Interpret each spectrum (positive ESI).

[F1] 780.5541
334.9380 [5],
446.3390 [9] "C24H49NO4P+",
500.3850 [81] "C28H55NO4P+",
501.0441 [6],
501.4980 [4],
502.2680 [61] "C25H43O8P+•",
502.5760 [14],
502.9040 [5],
503.2750 [6] "C25H44O8P+",
518.3911 [100],
519.1240 [9],
520.4031 [97] "C32H57O3P+•",
573.4120 [7],
595.6650 [5],
597.6600 [30],
682.4501 [8],
712.6630 [5],
721.5231 [16],
762.5070 [4]
Interpretation: Best ion formula, uncertain: C44H79NO8P+. Confidence 0.58. RT 8.2 min.

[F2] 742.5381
461.2010 [6],
463.1600 [5],
474.4980 [12],
476.2540 [6],
492.1631 [8],
494.2810 [12],
506.4191 [8] "C31H56NO4+",
559.7490 [5],
573.4370 [36] "C35H59NO5+•",
573.8050 [4],
574.1920 [6],
597.6080 [7],
606.6020 [12],
618.4970 [4],
619.5291 [100] "C39H71O5+",
619.9601 [14],
620.3530 [8],
620.8260 [9],
640.6170 [6]
Interpretation: Best ion formula, uncertain: C41H77NO8P+. Confidence 0.64. RT 8.1 min.

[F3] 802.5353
146.8860 [27],
597.5480 [21],
619.5280 [100] "C39H71O5+",
743.5320 [79]
Interpretation: C44H78NNaO8P+; most likely C44H78NO8P as [M+Na]+. No structure assigned. Class: Glycerophospholipids. A better scan would help confirm this. Confidence 0.92. RT 8.5 min.

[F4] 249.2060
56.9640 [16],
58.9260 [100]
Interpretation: Ion formula C13H29O4+; adduct and structure open. A better scan would help confirm this. Much of the strong signal is not assigned to this ion. RT 8.5 min.

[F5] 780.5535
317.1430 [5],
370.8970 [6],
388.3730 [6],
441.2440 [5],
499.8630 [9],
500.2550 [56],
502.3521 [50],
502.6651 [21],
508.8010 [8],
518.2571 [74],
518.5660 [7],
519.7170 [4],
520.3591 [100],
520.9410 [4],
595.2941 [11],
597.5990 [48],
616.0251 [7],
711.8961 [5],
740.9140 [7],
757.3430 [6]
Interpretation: Best ion formula, uncertain: C44H79NO8P+. RT 8.1 min.

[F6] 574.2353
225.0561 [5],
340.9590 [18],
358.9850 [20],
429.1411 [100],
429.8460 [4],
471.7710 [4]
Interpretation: Candidate ion formulas, none certain: C30H35F3N3O3S+, score 0.32. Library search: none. RT 8.4 min.

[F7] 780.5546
500.3351 [56],
501.0400 [12],
501.9650 [7],
502.3441 [81] "C30H49NO3P+",
502.7190 [15],
503.4761 [8],
518.3240 [82] "C26H49NO7P+",
519.3990 [13],
520.3390 [100] "C26H51NO7P+",
521.4480 [7],
573.5900 [6],
595.4380 [8],
597.5570 [24],
598.5630 [4],
721.5220 [6]
Interpretation: Best ion formula, uncertain: C44H79NO8P+. A better scan would help confirm this. Confidence 0.79. RT 8.0 min.

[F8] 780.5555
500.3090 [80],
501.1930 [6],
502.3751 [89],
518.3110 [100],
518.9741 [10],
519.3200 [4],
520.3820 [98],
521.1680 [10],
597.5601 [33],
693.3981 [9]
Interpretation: Best ion formula, uncertain: C44H79NO8P+. A better scan would help confirm this. RT 8.1 min.

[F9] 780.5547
441.0570 [5],
500.3440 [72],
501.7990 [4],
502.4050 [68],
503.0670 [11],
503.9370 [5],
518.3760 [99] "C31H53NO3P+",
519.7290 [9],
520.4360 [100] "C32H58NO4+",
573.5410 [5],
588.9880 [8],
595.9230 [5],
597.4870 [44] "C39H65O4+",
644.6220 [6],
680.5651 [5],
693.3990 [16],
703.7610 [4],
712.8190 [11],
723.2480 [5],
738.7090 [9],
754.8921 [5],
757.1551 [8],
762.3521 [8]
Interpretation: A weak lead: PC 36:5, C44H78NO8P, [M+H]+. A better scan would help confirm this. Confidence 0.61. RT 8.3 min.

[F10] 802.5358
146.9750 [39],
463.2050 [4],
597.5530 [25],
619.5350 [100],
619.9860 [7],
620.5190 [6],
743.5341 [75] "C43H77NaO6P+ loss of CHNO2"
Interpretation: Best ion formula, uncertain: C44H78NNaO8P+. Class: Glycerophospholipids. A better scan would help confirm this. Confidence 0.90. RT 8.3 min.

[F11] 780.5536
408.2831 [5],
432.2430 [8],
455.4310 [4],
500.3241 [88] "C27H49O6P+•",
502.3490 [88] "C23H53NO8P+",
507.8170 [4],
508.9860 [5],
518.3290 [74],
520.3140 [57],
520.7230 [6],
573.3671 [16],
595.9820 [6],
596.9480 [7],
597.5840 [23] "C41H75NO+•",
644.6530 [4],
681.2980 [5],
682.8401 [6],
712.6940 [11],
721.4741 [100],
745.3970 [9],
759.0440 [4],
763.3661 [13]
Interpretation: Best ion formula, uncertain: C44H79NO8P+. Confidence 0.58. RT 8.4 min.

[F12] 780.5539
416.9790 [4],
431.3980 [6],
500.3140 [46] "C26H47NO6P+",
502.2931 [33] "C25H45NO7P+",
503.0670 [6],
509.6160 [4],
518.3580 [53] "C27H53NO6P+",
518.8060 [6],
519.4380 [5],
520.4100 [100] "C32H56O5+•",
521.1000 [22],
573.6430 [5],
582.6050 [4],
597.5220 [23] "C40H69O3+",
644.6960 [5],
682.5070 [11] "C43H71O4P+•",
695.9430 [4],
712.6960 [5],
721.5090 [17],
761.3680 [6],
762.6850 [6]
Interpretation: Best ion formula, uncertain: C44H79NO8P+. Class: Glycerophospholipids. Confidence 0.60. RT 8.3 min.

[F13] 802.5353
147.0290 [36] "C5H7O5+",
597.5740 [23],
619.5060 [100],
620.0550 [7],
743.4990 [80],
744.4861 [4]
Interpretation: Probably PC 36:5, C44H78NO8P, as [M+Na]+. A better scan would help confirm this. Confidence 0.78. RT 8.4 min.

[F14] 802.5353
147.0251 [32],
597.5020 [18] "C43H65O+",
619.5280 [100] "C39H71O5+",
743.4941 [42],
744.1010 [5]
Interpretation: Probably PC 36:5, C44H78NO8P, as [M+Na]+. A better scan would help confirm this. Confidence 0.80. RT 8.3 min.

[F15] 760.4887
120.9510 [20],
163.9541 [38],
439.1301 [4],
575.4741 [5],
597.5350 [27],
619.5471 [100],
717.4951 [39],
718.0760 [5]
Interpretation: Ion formula C41H72NNaO8P+; adduct and structure open. A better scan would help confirm this. RT 8.4 min.

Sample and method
Sample origin: Komagataella phaffii
Mass spectrometer: Orbitrap ID-X
Study design: Lipidomics of the yeast Komagataella phaffii by reverse-phase LC-MS/MS and MSn on an Orbitrap ID-X. The data set serves lipid annotation using MS3 fragmentation; no experimental groups are compared.
This injection: material: yeast cells; method: reverse phase, positive mode, MSn (MS3) on Orbitrap ID-X
Study: Komagataella phaffii lipids RP IDX
Keywords: yeast, RP, lipids
Repository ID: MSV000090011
